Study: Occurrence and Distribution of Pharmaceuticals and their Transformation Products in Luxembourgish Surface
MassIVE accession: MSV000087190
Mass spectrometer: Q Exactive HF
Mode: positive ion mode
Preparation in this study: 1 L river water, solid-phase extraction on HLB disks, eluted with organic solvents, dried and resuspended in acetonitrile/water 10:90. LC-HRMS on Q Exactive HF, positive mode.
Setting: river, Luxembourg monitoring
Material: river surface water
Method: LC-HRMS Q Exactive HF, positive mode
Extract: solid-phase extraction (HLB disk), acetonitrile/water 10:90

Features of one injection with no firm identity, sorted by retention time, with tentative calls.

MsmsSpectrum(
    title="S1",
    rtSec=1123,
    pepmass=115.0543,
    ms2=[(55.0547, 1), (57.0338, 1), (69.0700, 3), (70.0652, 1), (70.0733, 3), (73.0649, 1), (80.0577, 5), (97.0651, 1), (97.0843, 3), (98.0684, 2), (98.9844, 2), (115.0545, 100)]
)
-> No annotation.

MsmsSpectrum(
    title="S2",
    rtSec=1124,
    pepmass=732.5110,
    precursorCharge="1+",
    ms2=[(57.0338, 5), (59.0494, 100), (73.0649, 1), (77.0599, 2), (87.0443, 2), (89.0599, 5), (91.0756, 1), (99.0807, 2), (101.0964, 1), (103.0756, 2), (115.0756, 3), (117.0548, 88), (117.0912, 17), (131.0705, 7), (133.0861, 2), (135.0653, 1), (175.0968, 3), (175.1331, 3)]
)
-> Best ion formula, uncertain: C35H74NO14+.
Annotated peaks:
m/z 57.0338 C3H5O+
m/z 59.0494 C3H7O+
m/z 89.0599 C4H9O2+
m/z 117.0548 C5H9O3+
m/z 117.0912 C6H13O2+
m/z 131.0705 C6H11O3+
Candidates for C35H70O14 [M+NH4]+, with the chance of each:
10% CC(O)COC(C)COC(C)COC(C)COC(C)COC(C)COC(C)COC(C)COC(C)COC(C)COC(C)COCC(=O)O (in silico)
90% none of these

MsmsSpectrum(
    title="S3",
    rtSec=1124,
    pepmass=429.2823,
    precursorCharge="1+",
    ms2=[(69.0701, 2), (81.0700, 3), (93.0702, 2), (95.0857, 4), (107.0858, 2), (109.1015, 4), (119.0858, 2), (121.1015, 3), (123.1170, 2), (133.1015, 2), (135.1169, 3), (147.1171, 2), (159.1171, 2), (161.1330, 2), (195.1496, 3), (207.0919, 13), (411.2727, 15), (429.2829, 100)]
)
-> Precursor loses H2O to 411.2727. Small ions: 161.1330 C12H17+, 159.1171 C12H15+, 147.1171 C11H15+, 135.1169 C10H15+, 133.1015 C10H13+, 123.1170 C9H15+, 121.1015 C9H13+, 119.0858 C9H11+, 109.1015 C8H13+, 107.0858 C8H11+, 95.0857 C7H11+, 93.0702 C7H9+, 81.0700 C6H9+, 69.0701 C5H9+.

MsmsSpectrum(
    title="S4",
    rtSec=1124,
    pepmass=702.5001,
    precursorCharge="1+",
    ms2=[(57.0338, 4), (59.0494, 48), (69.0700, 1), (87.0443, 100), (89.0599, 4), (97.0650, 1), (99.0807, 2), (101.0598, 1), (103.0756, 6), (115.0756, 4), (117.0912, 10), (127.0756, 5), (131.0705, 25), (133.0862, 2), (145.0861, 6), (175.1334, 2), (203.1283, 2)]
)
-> Ion C34H72NO13+, likely [M+NH4]+ of C34H68O13; structure open.
Annotated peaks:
m/z 59.0494 C3H7O+
m/z 87.0443 C4H7O2+
m/z 103.0756 C5H11O2+
m/z 117.0912 C6H13O2+
m/z 127.0756 C7H11O2+
m/z 131.0705 C6H11O3+
m/z 145.0861 C7H13O3+

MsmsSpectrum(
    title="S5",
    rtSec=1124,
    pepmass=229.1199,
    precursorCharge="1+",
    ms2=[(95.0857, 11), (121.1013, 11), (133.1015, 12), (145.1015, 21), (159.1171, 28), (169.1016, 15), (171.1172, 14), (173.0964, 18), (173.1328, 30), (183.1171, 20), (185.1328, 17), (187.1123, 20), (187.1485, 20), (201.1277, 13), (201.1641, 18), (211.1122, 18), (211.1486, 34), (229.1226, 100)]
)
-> Small ions: 173.1328 C13H17+, 159.1171 C12H15+, 145.1015 C11H13+, 133.1015 C10H13+, 121.1013 C9H13+, 95.0857 C7H11+.

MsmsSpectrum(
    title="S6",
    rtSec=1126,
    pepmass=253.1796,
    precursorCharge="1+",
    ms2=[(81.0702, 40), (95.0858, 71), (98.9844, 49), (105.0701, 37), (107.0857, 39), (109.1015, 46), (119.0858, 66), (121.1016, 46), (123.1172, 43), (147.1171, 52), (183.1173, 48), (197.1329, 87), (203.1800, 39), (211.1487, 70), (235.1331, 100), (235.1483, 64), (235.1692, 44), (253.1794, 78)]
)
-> Ion C15H25O3+, likely [M+H]+ of C15H24O3; structure open.
Annotated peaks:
m/z 81.0702 C6H9+
m/z 95.0858 C7H11+
m/z 105.0701 C8H9+
m/z 107.0857 C8H11+
m/z 109.1015 C8H13+
m/z 119.0858 C9H11+
m/z 121.1016 C9H13+
m/z 123.1172 C9H15+
m/z 147.1171 C11H15+
m/z 183.1173 C14H15+ (CH10O3 lost)
m/z 235.1692 C15H23O2+ (H2O lost)
m/z 253.1794 C15H25O3+ precursor

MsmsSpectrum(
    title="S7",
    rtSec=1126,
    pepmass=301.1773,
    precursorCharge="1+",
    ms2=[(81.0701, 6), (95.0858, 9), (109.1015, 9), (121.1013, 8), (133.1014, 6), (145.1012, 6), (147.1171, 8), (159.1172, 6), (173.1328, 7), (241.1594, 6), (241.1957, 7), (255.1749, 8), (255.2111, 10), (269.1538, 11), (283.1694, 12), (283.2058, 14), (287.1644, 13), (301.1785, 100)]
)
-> Small ions: 173.1328 C13H17+, 159.1172 C12H15+, 147.1171 C11H15+, 145.1012 C11H13+, 133.1014 C10H13+, 121.1013 C9H13+, 109.1015 C8H13+, 95.0858 C7H11+, 81.0701 C6H9+.

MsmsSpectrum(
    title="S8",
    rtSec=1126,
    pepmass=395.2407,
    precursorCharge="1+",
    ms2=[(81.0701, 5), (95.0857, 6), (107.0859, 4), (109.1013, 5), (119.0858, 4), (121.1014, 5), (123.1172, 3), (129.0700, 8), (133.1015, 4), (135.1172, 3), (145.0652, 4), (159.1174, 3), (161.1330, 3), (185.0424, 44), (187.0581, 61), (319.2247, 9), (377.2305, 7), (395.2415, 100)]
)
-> Precursor loses H2O to 377.2305. Small ions: 161.1330 C12H17+, 159.1174 C12H15+, 135.1172 C10H15+, 133.1015 C10H13+, 129.0700 C10H9+, 123.1172 C9H15+, 121.1014 C9H13+, 119.0858 C9H11+, 109.1013 C8H13+, 107.0859 C8H11+, 95.0857 C7H11+, 81.0701 C6H9+. Candidate ion formulas, none certain: C20H36NaO6+ (score 0.24, explains 97%); C26H35OS+ (score 0.17, explains 91%).

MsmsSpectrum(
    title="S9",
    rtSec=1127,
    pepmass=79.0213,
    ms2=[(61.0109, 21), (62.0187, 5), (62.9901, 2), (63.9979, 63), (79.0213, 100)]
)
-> C2H6OS, seen as [M+H]+; assigned to Dimethyl sulfoxide, C[S+](C)[O-].
Annotated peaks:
m/z 61.0109 C2H5S+ (H2O lost)
m/z 79.0213 C2H7OS+ precursor
Candidates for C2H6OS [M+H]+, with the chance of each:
90% Dimethyl sulfoxide, C[S+](C)[O-]
10% none of these

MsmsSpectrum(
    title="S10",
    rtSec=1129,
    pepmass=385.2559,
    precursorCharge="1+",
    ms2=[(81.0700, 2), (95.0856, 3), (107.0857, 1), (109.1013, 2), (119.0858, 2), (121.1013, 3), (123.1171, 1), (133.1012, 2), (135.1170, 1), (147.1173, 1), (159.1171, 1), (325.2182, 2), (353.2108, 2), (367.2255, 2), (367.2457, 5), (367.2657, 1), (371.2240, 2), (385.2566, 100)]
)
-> Ion C19H38NaO6+, likely [M+Na]+ of C19H38O6; structure open.
Annotated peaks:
m/z 81.0700 C6H9+
m/z 95.0856 C7H11+
m/z 107.0857 C8H11+
m/z 109.1013 C8H13+
m/z 119.0858 C9H11+
m/z 121.1013 C9H13+
m/z 123.1171 C9H15+
m/z 133.1012 C10H13+
m/z 135.1170 C10H15+
m/z 147.1173 C11H15+
m/z 159.1171 C12H15+
m/z 367.2457 C19H36NaO5+ (H2O lost)
m/z 385.2566 C19H38NaO6+ precursor

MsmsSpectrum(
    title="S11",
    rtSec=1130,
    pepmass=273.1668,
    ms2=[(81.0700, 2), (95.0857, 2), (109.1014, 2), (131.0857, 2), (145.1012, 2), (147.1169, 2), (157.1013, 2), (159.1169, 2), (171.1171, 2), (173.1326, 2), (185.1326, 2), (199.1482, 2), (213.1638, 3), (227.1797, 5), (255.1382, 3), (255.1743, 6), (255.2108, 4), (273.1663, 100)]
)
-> Small ions: 173.1326 C13H17+, 171.1171 C13H15+, 159.1169 C12H15+, 157.1013 C12H13+, 147.1169 C11H15+, 145.1012 C11H13+, 131.0857 C10H11+, 109.1014 C8H13+, 95.0857 C7H11+, 81.0700 C6H9+.

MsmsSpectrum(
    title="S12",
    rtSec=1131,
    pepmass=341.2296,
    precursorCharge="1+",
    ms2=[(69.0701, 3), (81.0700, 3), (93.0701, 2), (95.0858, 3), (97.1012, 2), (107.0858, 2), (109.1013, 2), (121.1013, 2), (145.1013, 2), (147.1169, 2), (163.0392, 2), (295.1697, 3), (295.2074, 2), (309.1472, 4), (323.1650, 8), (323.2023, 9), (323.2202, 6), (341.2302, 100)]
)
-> Precursor loses H2O to 323.2202. Small ions: 147.1169 C11H15+, 145.1013 C11H13+, 121.1013 C9H13+, 109.1013 C8H13+, 107.0858 C8H11+, 97.1012 C7H13+, 95.0858 C7H11+, 93.0701 C7H9+, 81.0700 C6H9+, 69.0701 C5H9+.

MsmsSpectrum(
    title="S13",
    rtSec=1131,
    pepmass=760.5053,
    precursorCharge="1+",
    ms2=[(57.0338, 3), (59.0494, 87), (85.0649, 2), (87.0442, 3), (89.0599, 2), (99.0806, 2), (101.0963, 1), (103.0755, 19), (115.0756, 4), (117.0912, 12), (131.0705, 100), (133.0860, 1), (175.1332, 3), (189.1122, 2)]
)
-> Small ions: 131.0705 C6H11O3+, 117.0912 C6H13O2+, 103.0755 C5H11O2+, 59.0494 C3H7O+.

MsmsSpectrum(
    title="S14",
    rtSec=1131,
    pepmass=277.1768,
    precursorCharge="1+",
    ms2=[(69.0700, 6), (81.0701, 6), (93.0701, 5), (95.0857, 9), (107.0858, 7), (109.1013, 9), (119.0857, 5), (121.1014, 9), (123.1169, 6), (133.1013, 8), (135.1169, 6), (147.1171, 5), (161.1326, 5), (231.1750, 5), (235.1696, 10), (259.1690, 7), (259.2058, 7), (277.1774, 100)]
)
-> Ion C15H26NaO3+, likely [M+Na]+ of C15H26O3; structure open. A better scan would help confirm this.
Annotated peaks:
m/z 69.0700 C5H9+
m/z 81.0701 C6H9+
m/z 93.0701 C7H9+
m/z 95.0857 C7H11+
m/z 107.0858 C8H11+
m/z 109.1013 C8H13+
m/z 119.0857 C9H11+
m/z 121.1014 C9H13+
m/z 123.1169 C9H15+
m/z 133.1013 C10H13+
m/z 135.1169 C10H15+
m/z 147.1171 C11H15+
m/z 161.1326 C12H17+
m/z 235.1696 C15H23O2+ (H3NaO lost)
m/z 277.1774 C15H26NaO3+ precursor

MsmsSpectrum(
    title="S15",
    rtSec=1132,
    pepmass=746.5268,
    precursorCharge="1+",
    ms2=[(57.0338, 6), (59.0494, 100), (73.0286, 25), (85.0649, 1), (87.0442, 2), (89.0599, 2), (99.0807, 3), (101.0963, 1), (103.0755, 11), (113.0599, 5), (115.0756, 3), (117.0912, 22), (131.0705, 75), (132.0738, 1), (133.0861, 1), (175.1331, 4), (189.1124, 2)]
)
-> Tentatively CC(O)COC(C)COC(C)COC(C)COC(C)COC(C)COC(C)COC(C)COC(C)COC(C)COC(C)COCCC(=O)O (C36H72O14, [M+NH4]+).
Annotated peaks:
m/z 57.0338 C3H5O+
m/z 59.0494 C3H7O+
m/z 73.0286 C3H5O2+
m/z 103.0755 C5H11O2+
m/z 113.0599 C6H9O2+
m/z 117.0912 C6H13O2+
m/z 131.0705 C6H11O3+
m/z 175.1331 C9H19O3+
Candidates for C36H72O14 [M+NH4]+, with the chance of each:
66% CC(O)COC(C)COC(C)COC(C)COC(C)COC(C)COC(C)COC(C)COC(C)COC(C)COC(C)COCCC(=O)O
34% none of these

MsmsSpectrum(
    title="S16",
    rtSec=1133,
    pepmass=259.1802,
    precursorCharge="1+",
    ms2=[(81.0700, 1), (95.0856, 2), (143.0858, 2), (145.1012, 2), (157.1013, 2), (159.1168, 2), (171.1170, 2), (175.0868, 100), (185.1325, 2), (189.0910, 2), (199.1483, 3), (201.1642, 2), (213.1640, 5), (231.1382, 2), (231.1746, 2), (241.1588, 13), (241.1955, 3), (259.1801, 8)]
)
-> Ion C16H23N2O+, likely [M+H]+ of C16H22N2O; structure open.
Annotated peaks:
m/z 175.0868 C10H11N2O+ (C6H12 lost)
m/z 259.1801 C16H23N2O+ precursor
Candidates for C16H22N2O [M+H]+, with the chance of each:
16% CCC(C)C(C)Nc1cc(OC)cc2cccnc12 (in silico)
11% N-hexan-2-yl-6-methoxyquinolin-8-amine, CCCCC(C)Nc1cc(OC)cc2cccnc12
73% none of these

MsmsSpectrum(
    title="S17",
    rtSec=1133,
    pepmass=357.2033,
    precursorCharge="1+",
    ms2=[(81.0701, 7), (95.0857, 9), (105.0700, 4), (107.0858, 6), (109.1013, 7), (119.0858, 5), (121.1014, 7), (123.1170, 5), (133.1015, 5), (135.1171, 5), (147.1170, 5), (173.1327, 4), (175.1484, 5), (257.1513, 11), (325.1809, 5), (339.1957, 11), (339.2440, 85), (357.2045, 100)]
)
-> Ion C20H30NaO4+, likely [M+Na]+ of C20H30O4; structure open.

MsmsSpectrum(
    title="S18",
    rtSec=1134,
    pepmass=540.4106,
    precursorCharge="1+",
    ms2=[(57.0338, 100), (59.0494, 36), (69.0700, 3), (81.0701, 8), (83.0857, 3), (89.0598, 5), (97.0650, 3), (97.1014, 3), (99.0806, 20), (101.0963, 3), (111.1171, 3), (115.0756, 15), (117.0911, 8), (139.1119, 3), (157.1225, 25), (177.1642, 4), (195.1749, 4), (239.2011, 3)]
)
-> Ion C27H58NO9+, likely [M+NH4]+ of C27H54O9; structure open. A better scan would help confirm this.
Annotated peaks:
m/z 57.0338 C3H5O+
m/z 59.0494 C3H7O+
m/z 81.0701 C6H9+
m/z 89.0598 C4H9O2+
m/z 99.0806 C6H11O+
m/z 115.0756 C6H11O2+
m/z 117.0911 C6H13O2+
m/z 157.1225 C9H17O2+
Candidates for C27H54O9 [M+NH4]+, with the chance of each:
16% C=CCOCC(C)OCC(C)OCC(C)OCC(C)OCC(C)OCC(C)OCC(C)OCC(C)O (in silico)
84% none of these

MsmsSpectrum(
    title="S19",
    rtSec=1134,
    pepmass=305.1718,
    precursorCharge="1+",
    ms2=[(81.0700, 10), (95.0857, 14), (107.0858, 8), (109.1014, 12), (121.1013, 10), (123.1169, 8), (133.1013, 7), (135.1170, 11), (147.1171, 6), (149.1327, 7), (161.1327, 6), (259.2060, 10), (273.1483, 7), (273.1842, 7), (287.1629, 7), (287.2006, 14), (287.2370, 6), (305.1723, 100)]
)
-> Best ion formula, uncertain: C16H26NaO4+.
Annotated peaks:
m/z 81.0700 C6H9+
m/z 95.0857 C7H11+
m/z 107.0858 C8H11+
m/z 109.1014 C8H13+
m/z 121.1013 C9H13+
m/z 123.1169 C9H15+
m/z 133.1013 C10H13+
m/z 135.1170 C10H15+
m/z 147.1171 C11H15+
m/z 149.1327 C11H17+
m/z 161.1327 C12H17+
m/z 287.1629 C16H24NaO3+ (H2O lost)
m/z 305.1723 C16H26NaO4+ precursor

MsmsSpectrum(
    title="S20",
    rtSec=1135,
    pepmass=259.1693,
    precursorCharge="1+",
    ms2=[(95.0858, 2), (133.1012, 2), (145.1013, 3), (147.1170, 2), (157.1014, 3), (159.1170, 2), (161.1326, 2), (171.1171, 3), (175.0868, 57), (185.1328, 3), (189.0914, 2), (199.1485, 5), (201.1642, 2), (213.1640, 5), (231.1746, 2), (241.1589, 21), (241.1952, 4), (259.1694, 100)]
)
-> Composition C17H23O2+; not identified further.

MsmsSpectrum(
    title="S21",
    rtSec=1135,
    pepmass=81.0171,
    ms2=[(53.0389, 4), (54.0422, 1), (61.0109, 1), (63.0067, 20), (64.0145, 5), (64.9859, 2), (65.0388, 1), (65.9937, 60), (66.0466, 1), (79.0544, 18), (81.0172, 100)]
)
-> Precursor loses H2O to 63.0067.

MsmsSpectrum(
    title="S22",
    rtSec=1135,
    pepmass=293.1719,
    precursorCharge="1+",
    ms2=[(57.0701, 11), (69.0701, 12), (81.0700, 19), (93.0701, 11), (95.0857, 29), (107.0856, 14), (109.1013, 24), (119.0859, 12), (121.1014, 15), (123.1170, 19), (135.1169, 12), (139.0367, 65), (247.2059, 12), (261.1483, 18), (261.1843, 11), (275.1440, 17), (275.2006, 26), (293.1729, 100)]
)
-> Best ion formula, uncertain: C15H26NaO4+. A better scan would help confirm this.
Annotated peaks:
m/z 57.0701 C4H9+
m/z 69.0701 C5H9+
m/z 81.0700 C6H9+
m/z 93.0701 C7H9+
m/z 95.0857 C7H11+
m/z 107.0856 C8H11+
m/z 109.1013 C8H13+
m/z 119.0859 C9H11+
m/z 121.1014 C9H13+
m/z 123.1170 C9H15+
m/z 135.1169 C10H15+
m/z 139.0367 C5H8NaO3+
m/z 293.1729 C15H26NaO4+ precursor

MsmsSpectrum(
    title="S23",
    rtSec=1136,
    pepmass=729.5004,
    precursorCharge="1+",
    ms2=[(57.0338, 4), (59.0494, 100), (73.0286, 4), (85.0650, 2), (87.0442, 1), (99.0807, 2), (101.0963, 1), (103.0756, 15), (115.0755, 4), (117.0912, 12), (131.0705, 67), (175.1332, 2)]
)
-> Best ion formula, uncertain: C36H73O14+. This ion alone may not settle the call.
Annotated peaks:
m/z 59.0494 C3H7O+
m/z 103.0756 C5H11O2+
m/z 117.0912 C6H13O2+
m/z 131.0705 C6H11O3+

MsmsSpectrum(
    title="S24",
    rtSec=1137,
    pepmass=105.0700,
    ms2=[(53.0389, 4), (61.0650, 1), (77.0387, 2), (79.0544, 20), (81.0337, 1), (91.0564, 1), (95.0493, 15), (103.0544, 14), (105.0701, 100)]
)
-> Composition C8H9+; not identified further.

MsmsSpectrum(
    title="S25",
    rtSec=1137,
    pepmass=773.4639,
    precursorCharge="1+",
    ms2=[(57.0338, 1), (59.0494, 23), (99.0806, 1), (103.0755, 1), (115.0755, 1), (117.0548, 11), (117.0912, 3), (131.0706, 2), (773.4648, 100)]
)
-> Small ions: 131.0706 C6H11O3+, 117.0912 C6H13O2+, 117.0548 C5H9O3+, 59.0494 C3H7O+, 57.0338 C3H5O+.
